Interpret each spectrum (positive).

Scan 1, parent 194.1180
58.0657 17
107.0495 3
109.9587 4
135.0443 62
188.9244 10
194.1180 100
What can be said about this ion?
[M]+ of C11H16NO2; best candidate, uncertain: (4-carboxyphenyl)methyl-trimethylazanium, C[N+](C)(C)Cc1ccc(C(=O)O)cc1. RT = 328 s.
Chance of each structure for C11H16NO2 [M]+: (4-carboxyphenyl)methyl-trimethylazanium, C[N+](C)(C)Cc1ccc(C(=O)O)cc1 (0.56); (3-carboxyphenyl)methyl-trimethylazanium, C[N+](C)(C)Cc1cccc(C(=O)O)c1 (0.06); not listed (0.38)

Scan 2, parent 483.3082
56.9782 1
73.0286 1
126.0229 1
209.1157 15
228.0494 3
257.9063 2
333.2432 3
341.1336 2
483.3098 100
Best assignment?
C28H44NaO5+; most likely C28H44O5 as [M+Na]+. No structure assigned. This scan alone may not settle the call. RT = 328 s

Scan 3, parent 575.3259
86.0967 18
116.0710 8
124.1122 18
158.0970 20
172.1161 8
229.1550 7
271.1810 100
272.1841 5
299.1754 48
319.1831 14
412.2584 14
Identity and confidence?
Small ions: 158.0970 C11H12N+, 124.1122 C8H14N+, 116.0710 C5H10NO2+, 86.0967 C5H12N+. RT = 328 s

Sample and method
Organism: Mus musculus
Instrument: Q Exactive
Preparation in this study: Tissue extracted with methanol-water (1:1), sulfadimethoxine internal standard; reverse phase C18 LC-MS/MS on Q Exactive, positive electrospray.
Run details: method: reverse phase C18, positive ESI, Q Exactive; extract: methanol-water (1:1); material: caecum
Dataset: ABX 3D Mouse Plates 1-16
Keywords: 3DMouse
